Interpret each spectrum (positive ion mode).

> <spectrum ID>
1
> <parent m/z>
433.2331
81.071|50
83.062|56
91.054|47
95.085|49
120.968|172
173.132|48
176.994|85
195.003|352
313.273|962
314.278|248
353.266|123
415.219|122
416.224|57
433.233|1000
Ion formula C19H39NaO7P+; adduct and structure open. Eluted at 445 s.

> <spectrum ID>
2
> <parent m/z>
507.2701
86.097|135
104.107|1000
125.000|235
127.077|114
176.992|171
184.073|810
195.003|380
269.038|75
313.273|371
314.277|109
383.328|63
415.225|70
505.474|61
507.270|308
Small ions: 104.107 C5H14NO+, 86.097 C5H12N+. Formula: undetermined. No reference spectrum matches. Eluted at 448 s.

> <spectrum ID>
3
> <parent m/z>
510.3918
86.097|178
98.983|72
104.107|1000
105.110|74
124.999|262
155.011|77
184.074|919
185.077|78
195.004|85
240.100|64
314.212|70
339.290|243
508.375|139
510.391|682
Likely the lipid LPC O-18:0 (C26H56NO6P, [M+H]+). (p = 0.74). Eluted at 452 s.
Assigned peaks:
- 86.097 = C5H12N+
- 98.983 = H4O4P+
- 104.107 = C5H14NO+
- 124.999 = C2H6O4P+
- 155.011 = C3H8O5P+
- 184.074 = C5H15NO4P+
- 240.100 = C8H19NO5P+
- 510.391 = precursor

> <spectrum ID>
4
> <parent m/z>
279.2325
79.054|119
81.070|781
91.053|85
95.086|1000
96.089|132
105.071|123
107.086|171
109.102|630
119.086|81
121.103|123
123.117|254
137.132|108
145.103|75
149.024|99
Likely the lipid FA 18:3 (C18H30O2, [M+H]+). (p = 0.81). Eluted at 460 s.
Assigned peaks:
- 79.054 = C6H7+
- 81.070 = C6H9+
- 95.086 = C7H11+
- 105.071 = C8H9+
- 107.086 = C8H11+
- 109.102 = C8H13+
- 119.086 = C9H11+
- 123.117 = C9H15+
- 137.132 = C10H17+

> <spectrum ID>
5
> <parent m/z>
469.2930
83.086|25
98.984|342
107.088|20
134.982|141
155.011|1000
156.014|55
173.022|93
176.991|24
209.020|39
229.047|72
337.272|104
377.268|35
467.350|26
A weak lead: LPG O-16:1, C22H45O8P, [M+H]+. (p = 0.67). Eluted at 461 s.
Assigned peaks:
- 98.984 = H4O4P+
- 155.011 = C3H8O5P+
- 173.022 = C3H10O6P+
- 229.047 = C6H14O7P+

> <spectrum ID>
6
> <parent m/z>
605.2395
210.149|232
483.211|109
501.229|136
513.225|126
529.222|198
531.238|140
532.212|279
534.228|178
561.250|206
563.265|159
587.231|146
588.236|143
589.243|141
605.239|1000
Ion C35H33N4O6+, likely [M+H]+ of C35H32N4O6; structure open. Eluted at 469 s.

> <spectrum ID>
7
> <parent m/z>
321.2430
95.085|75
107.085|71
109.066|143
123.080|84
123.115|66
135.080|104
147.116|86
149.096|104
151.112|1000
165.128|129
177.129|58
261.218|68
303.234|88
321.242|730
Ion C20H33O3+, likely [M+H]+ of C20H32O3; structure open. (p = 0.80). Eluted at 477 s.
Structure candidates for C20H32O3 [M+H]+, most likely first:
- 33% 11-(3,4-dimethyl-5-propylfuran-2-yl)undec-10-enoic acid, CCCc1oc(C=CCCCCCCCCC(=O)O)c(C)c1C
- 67% none of these
Assigned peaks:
- 95.085 = C7H11+
- 107.085 = C8H11+
- 123.080 = C8H11O+
- 135.080 = C9H11O+
- 149.096 = C10H13O+
- 151.112 = C10H15O+
- 165.128 = C11H17O+
- 321.242 = precursor

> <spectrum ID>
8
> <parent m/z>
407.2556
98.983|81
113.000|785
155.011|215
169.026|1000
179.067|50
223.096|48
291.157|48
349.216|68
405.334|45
Ion C20H40O6P+, likely [M+H]+ of C20H39O6P; structure open. This scan alone may not settle the call. (p = 0.75). Eluted at 486 s.
Structure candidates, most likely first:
- 11% CCCCCCCCCCCCCCCC(=O)OCC1COP(=O)(OC)O1 as [M+H]+ (in silico)
- 6% CCCCCCCCCCCCCCCC(=O)OCC(O)COP(=O)(O)OC as [M+H-H2O]+
- 83% none of these
Assigned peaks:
- 113.000 = CH6O4P+
- 155.011 = C3H8O5P+
- 169.026 = C4H10O5P+
- 349.216 = C17H34O5P+ loss of C3H6O

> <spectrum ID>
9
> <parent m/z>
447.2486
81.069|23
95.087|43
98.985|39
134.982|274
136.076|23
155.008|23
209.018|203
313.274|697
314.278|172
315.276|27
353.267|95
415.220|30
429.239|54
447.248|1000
Tentatively CCCCCCCCCCCCCCCC(=O)OCC(O)COP(=O)(O)OC or a related isomer (C20H41O7P, [M+Na]+). (p = 0.60). Eluted at 490 s.
Structure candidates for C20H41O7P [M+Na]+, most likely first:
- 60% CCCCCCCCCCCCCCCC(=O)OCC(O)COP(=O)(O)OC
- 4% CCCCCCCCCCCCCCCC(=O)OC(CO)COP(=O)(O)OC (in silico)
- 36% none of these
Assigned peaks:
- 134.982 = CH5NaO4P+
- 313.274 = C19H37O3+
- 353.267 = C19H38NaO4+ loss of CH3O3P
- 429.239 = C20H39NaO6P+ loss of H2O
- 447.248 = precursor

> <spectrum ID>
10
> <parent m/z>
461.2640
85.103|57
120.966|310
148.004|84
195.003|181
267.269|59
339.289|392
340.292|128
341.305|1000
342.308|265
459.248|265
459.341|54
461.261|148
Ion formula C21H43NaO7P+; adduct and structure open. Eluted at 492 s.

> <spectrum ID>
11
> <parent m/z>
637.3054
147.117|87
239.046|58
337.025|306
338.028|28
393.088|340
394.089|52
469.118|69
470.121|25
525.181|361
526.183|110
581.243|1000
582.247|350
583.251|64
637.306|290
Best ion formula, uncertain: C33H51O8P2+. (p = 0.58). Eluted at 498 s.
Structure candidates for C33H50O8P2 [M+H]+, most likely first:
- 47% CC(C)(C)c1ccc(OP2(=O)OCC3(CO2)COP(=O)(Oc2ccc(C(C)(C)C)cc2C(C)(C)C)OC3)c(C(C)(C)C)c1
- 53% none of these
Assigned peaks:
- 147.117 = C11H15+
- 239.046 = C11H12O4P+
- 337.025 = C11H15O8P2+
- 393.088 = C15H23O8P2+
- 469.118 = C21H27O8P2+
- 525.181 = C25H35O8P2+
- 581.243 = C29H43O8P2+ loss of C4H8
- 637.306 = precursor

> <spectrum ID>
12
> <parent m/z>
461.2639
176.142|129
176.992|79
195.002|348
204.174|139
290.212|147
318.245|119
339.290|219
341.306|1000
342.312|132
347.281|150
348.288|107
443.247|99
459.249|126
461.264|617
Ion formula C21H43NaO7P+; adduct and structure open. This scan alone may not settle the call. Eluted at 499 s.

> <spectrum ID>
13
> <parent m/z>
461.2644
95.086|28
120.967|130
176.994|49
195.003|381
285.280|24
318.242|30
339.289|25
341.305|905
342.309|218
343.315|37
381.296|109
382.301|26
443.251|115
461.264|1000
Ion formula C21H43NaO7P+; adduct and structure open. Eluted at 500 s.

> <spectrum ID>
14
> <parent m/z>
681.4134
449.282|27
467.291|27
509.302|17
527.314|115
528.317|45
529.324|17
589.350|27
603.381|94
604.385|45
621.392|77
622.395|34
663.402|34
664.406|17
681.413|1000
[M+Na]+ of C42H58O6, probably Fucoxanthin, CC(=O)OC1CC(C)(C)C(=C=CC(C)=CC=CC(C)=CC=CC=C(C)C=CC=C(C)C(=O)CC23OC2(C)CC(O)CC3(C)C)C(C)(O)C1. (p = 0.81). Eluted at 503 s.
Structure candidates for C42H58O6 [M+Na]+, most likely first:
- 81% Fucoxanthin, CC(=O)OC1CC(C)(C)C(=C=CC(C)=CC=CC(C)=CC=CC=C(C)C=CC=C(C)C(=O)CC23OC2(C)CC(O)CC3(C)C)C(C)(O)C1
- 3% CC(=O)OC1CC(C)(C)C2(C=CC(C)=CC=CC(C)=CC=CC=C(C)C=CC=C(C)C(=O)CC34OC3(C)CC(O)CC4(C)C)OC2(C)C1
- 16% none of these
Assigned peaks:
- 449.282 = C31H38NaO+
- 467.291 = C31H40NaO2+
- 509.302 = C33H42NaO3+
- 589.350 = C35H50NaO6+ loss of C7H8
- 621.392 = C40H54NaO4+ loss of C2H4O2
- 663.402 = C42H56NaO5+ loss of H2O
- 681.413 = precursor

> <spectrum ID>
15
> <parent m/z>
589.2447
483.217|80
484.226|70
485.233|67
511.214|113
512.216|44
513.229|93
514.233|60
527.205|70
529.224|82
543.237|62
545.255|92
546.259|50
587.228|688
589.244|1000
Best ion formula, uncertain: C35H33N4O5+. Eluted at 517 s.

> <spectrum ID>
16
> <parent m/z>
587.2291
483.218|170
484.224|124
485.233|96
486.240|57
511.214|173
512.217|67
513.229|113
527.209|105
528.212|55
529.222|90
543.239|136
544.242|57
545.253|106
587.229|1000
Losses from the precursor: CO2 to 543.239, C2H4O2 to 527.209, C2H2O3 to 513.229. Formula candidates: C34H35O9+, score 0.57. Top candidate: [M+H]+ of C34H34O9. Assuming C34H35O9+: fragments: 543.239 C33H35O7+, 529.222 C32H33O7+, 527.209 C32H31O7+, 513.229 C32H33O6+, 511.214 C32H31O6+, 485.233 C31H33O5+, 483.218 C31H31O5+. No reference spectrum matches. Eluted at 519 s.

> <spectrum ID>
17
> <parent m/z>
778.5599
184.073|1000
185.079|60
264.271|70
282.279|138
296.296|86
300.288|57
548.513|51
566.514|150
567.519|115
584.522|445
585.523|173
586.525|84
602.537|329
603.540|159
Best ion formula, uncertain: C41H81NO10P+. (p = 0.56). Eluted at 535 s.
Assigned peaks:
- 184.073 = C5H15NO4P+
- 282.279 = C18H36NO+
- 296.296 = C19H38NO+
- 566.514 = C35H68NO4+
- 602.537 = C35H72NO6+

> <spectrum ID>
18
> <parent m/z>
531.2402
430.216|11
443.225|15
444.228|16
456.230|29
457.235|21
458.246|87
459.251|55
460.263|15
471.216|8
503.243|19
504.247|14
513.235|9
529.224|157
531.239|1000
Best ion formula, uncertain: C33H31N4O3+. Eluted at 546 s.

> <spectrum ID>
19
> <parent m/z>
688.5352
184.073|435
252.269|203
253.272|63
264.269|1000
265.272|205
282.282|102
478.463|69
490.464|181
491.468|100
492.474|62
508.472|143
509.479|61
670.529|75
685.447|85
Losses from the precursor: C6H12O6 to 508.472. Formula: undetermined. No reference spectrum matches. Eluted at 548 s.

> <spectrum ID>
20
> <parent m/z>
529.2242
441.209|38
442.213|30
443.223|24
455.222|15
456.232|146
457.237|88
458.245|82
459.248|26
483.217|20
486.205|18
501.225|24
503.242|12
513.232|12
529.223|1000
Losses from the precursor: CH2O2 to 483.217, C3H2O3 to 443.223. Formula: undetermined. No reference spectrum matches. Eluted at 549 s.

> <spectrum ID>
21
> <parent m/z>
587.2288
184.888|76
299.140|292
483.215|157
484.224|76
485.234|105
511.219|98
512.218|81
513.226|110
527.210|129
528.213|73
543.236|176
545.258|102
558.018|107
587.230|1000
Formula: undetermined. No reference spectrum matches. Eluted at 555 s.

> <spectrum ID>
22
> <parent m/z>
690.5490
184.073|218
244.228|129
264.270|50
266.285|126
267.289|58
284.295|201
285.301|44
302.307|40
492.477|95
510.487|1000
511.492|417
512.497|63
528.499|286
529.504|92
A weak lead: HexCer 32:0;O3, C38H75NO9, [M+H]+. (p = 0.61). Eluted at 558 s.
Assigned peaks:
- 184.073 = C9H12O4+•
- 244.228 = C14H30NO2+
- 266.285 = C18H36N+
- 284.295 = C18H38NO+
- 492.477 = C32H62NO2+
- 510.487 = C32H64NO3+
- 528.499 = C32H66NO4+

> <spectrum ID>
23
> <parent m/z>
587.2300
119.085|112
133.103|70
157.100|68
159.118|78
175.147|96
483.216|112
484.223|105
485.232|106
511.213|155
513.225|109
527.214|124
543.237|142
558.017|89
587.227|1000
Small ions: 119.085 C9H11+. Formula: undetermined. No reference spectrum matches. Eluted at 559 s.

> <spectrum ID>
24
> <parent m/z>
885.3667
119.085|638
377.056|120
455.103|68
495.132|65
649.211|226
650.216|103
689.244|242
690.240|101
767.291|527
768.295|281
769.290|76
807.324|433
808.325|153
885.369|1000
Small ions: 119.085 C9H11+. Formula: undetermined. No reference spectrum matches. Eluted at 562 s.

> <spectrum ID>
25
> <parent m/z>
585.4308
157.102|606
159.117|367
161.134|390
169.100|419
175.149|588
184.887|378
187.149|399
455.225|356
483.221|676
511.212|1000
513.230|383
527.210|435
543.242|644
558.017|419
Small ions: 159.117 C12H15+, 157.102 C12H13+. Formula: undetermined. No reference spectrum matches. Eluted at 564 s.

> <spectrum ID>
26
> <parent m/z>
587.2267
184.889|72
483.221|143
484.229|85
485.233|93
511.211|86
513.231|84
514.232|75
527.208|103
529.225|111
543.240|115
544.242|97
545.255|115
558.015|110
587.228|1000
Formula: undetermined. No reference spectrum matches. Eluted at 565 s.

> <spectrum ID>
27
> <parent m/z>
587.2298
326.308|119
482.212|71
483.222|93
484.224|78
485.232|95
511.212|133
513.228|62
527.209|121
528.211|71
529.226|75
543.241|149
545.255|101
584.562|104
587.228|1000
Losses from the precursor: CO2 to 543.241, C2H4O2 to 527.209, C2H2O3 to 513.228. Formula: undetermined. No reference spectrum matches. Eluted at 571 s.

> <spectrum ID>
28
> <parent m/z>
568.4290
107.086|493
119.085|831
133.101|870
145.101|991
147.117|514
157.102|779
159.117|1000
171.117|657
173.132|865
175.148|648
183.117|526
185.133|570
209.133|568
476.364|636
Small ions: 173.132 C13H17+, 171.117 C13H15+, 159.117 C12H15+, 157.102 C12H13+, 147.117 C11H15+, 145.101 C11H13+, 133.101 C10H13+, 119.085 C9H11+, 107.086 C8H11+. Formula candidates: C36H59NO2P+, score 0.12. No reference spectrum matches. Eluted at 578 s.

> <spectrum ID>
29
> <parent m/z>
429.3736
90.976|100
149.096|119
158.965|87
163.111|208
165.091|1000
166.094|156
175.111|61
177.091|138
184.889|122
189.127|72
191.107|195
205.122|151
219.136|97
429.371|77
Ion formula C29H49O2+; adduct and structure open. Class: Prenol lipids. This scan alone may not settle the call. (p = 0.94). Eluted at 611 s.
Structure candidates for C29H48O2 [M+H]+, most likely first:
- 30% C=C(C)CCCC(C)CCCC(C)CCCC1(C)CCc2c(C)c(O)c(C)c(C)c2O1
- 3% C=C(C)C(CCC(C)CCCC(C)C)CCC1(C)CCc2c(C)c(O)c(C)c(C)c2O1
- 67% none of these
Assigned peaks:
- 149.096 = C10H13O+
- 163.111 = C11H15O+
- 165.091 = C10H13O2+
- 177.091 = C11H13O2+
- 189.127 = C13H17O+
- 191.107 = C12H15O2+
- 205.122 = C13H17O2+
- 429.371 = precursor

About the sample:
Organism or sample type: Kyphosus
Instrument: maXis
Gut section: midgut 3
Material: gut digesta
Extract: 50% MeOH/H2O
Method: polar C18, ESI positive, DDA, maXis HD
Data set: Fishgut Samples from Kona June 2019
Repository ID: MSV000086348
